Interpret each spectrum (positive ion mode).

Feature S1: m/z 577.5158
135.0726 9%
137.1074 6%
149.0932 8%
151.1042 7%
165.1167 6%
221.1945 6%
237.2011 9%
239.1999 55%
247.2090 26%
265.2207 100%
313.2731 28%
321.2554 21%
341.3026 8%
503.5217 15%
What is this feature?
Tentative composition C37H69O4+. RT 4161 s.

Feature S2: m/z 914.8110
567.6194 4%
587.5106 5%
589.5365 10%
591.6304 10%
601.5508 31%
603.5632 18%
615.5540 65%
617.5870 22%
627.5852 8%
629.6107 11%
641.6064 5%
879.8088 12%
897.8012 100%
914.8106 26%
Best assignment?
Tentative composition C58H108NO6+. Class: Glycerolipids. (p = 0.80). RT 4106 s.
Fragment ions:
- 914.8106: precursor
- 641.6064: C40H81O5+
- 629.6107: C42H79NO2+•
- 617.5870: C41H77O3+
- 615.5540: C37H75O6+
- 601.5508: C40H73O3+
- 589.5365: C35H73O6+

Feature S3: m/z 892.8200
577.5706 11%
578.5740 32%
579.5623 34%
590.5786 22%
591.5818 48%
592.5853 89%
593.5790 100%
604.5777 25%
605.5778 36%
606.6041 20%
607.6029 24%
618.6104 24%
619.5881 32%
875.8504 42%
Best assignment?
Tentative composition C56H108NO6+. The selected precursor is its M+2 isotope peak. RT 4177 s.

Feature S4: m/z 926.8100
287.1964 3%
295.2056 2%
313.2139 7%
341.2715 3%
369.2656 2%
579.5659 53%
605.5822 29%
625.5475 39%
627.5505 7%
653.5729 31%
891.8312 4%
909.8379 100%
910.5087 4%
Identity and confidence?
Tentative composition C59H108NO6+. RT 4153 s.

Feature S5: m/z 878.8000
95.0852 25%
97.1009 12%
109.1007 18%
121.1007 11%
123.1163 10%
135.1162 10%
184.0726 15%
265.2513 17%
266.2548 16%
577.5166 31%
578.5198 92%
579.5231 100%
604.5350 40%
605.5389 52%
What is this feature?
Tentative composition C55H106NO6+. The selected precursor is its M+2 isotope peak. RT 4120 s.

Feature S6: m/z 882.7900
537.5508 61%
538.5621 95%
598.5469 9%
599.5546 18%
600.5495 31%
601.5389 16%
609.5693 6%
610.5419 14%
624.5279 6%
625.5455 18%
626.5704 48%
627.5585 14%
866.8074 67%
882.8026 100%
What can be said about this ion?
Tentative composition C57H104NO5+. This scan alone may not settle the call. RT 4154 s.

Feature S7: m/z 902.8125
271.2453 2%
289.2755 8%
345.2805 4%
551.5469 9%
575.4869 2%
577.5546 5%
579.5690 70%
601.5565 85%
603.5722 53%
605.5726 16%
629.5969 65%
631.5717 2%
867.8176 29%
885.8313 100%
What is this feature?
Tentative composition C57H108NO6+. RT 4183 s.

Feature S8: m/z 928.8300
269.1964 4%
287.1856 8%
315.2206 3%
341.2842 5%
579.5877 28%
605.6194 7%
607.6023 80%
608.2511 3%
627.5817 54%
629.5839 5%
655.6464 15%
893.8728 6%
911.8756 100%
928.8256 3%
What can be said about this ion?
Tentative composition C59H110NO6+. This scan alone may not settle the call. RT 4213 s.

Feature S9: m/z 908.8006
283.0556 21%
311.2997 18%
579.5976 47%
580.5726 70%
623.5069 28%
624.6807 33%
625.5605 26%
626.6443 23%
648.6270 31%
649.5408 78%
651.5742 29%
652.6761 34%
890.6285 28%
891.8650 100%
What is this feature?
Tentative composition C59H106NO5+. This scan alone may not settle the call. RT 4105 s.

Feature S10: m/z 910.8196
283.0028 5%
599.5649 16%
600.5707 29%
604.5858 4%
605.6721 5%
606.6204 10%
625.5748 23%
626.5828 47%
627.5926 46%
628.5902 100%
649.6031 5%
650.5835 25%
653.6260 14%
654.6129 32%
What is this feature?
Tentative composition C59H108NO5+. This scan alone may not settle the call. (p = 0.76). RT 4208 s.
Fragment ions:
- 650.5835: C44H76NO2+
- 626.5828: C42H76NO2+
- 625.5748: C39H77O5+
- 600.5707: C40H74NO2+

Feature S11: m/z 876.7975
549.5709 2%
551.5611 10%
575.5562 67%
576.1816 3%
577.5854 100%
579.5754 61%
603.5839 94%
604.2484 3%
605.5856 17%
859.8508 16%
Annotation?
Tentative composition C55H106NO6+. This scan alone may not settle the call. RT 4169 s.

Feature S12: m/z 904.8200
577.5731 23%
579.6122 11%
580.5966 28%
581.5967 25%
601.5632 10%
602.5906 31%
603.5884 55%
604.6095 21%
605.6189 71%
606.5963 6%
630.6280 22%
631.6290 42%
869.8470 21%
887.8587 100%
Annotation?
Composition C57H108NO6+; not identified further. The selected precursor is its M+2 isotope peak. RT 4187 s.

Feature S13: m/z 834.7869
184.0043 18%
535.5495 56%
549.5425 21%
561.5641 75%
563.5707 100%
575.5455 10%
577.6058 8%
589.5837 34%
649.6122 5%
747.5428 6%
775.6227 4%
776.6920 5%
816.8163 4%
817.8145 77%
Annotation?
Tentative composition C53H104NO5+. RT 4185 s.

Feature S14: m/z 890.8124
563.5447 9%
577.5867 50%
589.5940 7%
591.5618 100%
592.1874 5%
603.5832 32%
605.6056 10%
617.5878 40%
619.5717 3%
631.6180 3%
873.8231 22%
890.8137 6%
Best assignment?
Tentative composition C56H108NO6+. This scan alone may not settle the call. RT 4164 s.

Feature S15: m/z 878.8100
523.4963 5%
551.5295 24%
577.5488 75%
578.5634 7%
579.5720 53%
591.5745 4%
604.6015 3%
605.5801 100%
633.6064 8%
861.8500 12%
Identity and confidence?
Tentative composition C55H108NO6+. This scan alone may not settle the call. RT 4211 s.

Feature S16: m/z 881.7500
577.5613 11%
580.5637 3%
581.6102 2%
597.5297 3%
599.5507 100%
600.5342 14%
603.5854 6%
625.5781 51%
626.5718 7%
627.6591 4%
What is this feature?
Composition C55H102NaO6+; not identified further. This scan alone may not settle the call. RT 4137 s.

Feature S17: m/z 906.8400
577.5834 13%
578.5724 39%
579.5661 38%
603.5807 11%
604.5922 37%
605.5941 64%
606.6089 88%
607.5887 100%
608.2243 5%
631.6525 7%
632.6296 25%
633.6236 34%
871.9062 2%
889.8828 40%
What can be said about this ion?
Tentative composition C57H112NO6+. This scan alone may not settle the call. RT 4206 s.

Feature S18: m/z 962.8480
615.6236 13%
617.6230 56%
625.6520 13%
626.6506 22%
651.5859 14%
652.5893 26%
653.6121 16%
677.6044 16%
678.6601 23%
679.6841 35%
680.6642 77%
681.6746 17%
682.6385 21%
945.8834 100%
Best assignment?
Tentative composition C63H112NO5+. This ion alone may not settle the call. (p = 0.62). RT 4210 s.
Fragment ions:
- 682.6385: C50H82+•
- 681.6746: C44H89O4+
- 677.6044: C43H81O5+
- 625.6520: C44H83N+•
- 617.6230: C42H81O2+

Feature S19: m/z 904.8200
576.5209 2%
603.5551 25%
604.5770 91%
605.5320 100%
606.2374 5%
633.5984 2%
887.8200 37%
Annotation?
Composition C57H108NO6+; not identified further. The selected precursor is its M+2 isotope peak. RT 4120 s.

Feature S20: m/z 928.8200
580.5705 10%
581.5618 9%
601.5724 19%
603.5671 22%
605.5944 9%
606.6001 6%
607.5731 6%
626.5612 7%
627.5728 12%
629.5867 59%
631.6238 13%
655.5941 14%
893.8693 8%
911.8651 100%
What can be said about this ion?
Tentative composition C59H108NO6+. The selected precursor is its M+2 isotope peak. RT 4146 s.

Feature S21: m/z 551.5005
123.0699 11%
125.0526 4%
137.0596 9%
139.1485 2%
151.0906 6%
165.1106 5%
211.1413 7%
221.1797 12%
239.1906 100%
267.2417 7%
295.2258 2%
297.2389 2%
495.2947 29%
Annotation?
Composition C35H67O4+; not identified further. This scan alone may not settle the call. RT 4147 s.

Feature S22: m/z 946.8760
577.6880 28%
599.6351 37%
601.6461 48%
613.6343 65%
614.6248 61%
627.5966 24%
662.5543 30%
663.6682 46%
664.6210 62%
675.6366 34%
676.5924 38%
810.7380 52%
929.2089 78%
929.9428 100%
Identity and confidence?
Tentative composition C60H116NO6+. RT 4136 s.

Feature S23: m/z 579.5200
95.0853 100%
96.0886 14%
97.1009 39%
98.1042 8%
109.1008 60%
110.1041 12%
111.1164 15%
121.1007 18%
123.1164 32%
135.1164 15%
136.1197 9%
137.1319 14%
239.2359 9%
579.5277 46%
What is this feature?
Small ions: 137.1319 C10H17+, 135.1164 C10H15+, 123.1164 C9H15+, 121.1007 C9H13+, 111.1164 C8H15+, 109.1008 C8H13+, 97.1009 C7H13+, 95.0853 C7H11+. No formula scored well. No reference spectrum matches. RT 4158 s.

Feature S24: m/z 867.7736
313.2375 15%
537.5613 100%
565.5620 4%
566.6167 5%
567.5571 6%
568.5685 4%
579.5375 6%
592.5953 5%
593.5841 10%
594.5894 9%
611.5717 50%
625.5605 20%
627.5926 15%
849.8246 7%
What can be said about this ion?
Tentative composition C57H103O5+. This scan alone may not settle the call. RT 4185 s.

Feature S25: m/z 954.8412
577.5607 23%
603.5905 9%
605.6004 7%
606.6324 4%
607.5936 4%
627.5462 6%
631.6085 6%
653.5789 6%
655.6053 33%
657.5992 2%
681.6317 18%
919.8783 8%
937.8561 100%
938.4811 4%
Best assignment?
Composition C61H112NO6+; not identified further. This scan alone may not settle the call. Some main peaks are unassigned, so the spectrum may be mixed. RT 4163 s.

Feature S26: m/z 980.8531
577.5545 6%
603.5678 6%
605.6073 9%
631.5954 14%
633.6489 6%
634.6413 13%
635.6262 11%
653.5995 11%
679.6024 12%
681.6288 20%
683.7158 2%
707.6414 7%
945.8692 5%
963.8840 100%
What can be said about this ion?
Tentative composition C63H112NO6+. The selected precursor is its M+2 isotope peak. RT 4179 s.

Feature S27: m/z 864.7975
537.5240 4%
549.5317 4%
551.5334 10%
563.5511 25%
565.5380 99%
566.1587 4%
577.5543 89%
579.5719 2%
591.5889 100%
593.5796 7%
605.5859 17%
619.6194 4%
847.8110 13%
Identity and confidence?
Tentative composition C54H106NO6+. (p = 0.76). RT 4171 s.
Fragment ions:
- 605.5859: C40H77O3+
- 577.5543: C38H73O3+
- 537.5240: C35H69O3+

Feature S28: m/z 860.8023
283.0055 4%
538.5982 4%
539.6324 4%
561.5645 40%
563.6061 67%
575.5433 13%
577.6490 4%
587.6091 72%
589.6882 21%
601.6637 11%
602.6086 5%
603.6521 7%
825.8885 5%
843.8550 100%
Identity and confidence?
Tentative composition C55H106NO5+. This scan alone may not settle the call. Some main peaks are unassigned, so the spectrum may be mixed. RT 4193 s.

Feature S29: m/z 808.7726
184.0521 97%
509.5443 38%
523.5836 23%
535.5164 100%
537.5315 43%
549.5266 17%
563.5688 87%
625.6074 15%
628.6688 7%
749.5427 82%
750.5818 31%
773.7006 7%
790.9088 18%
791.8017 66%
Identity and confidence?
Composition C51H102NO5+; not identified further. This scan alone may not settle the call. RT 4192 s.

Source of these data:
Organism: Homo sapiens
Instrument: LTQ Orbitrap Velos
Preparation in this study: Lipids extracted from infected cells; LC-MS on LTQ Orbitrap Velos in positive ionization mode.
Treatment: mock infection
Method: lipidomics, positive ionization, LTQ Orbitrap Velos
Material: cells
Strain: 2B4
Dose: MOI 5
Time: 24 h post-infection
Project: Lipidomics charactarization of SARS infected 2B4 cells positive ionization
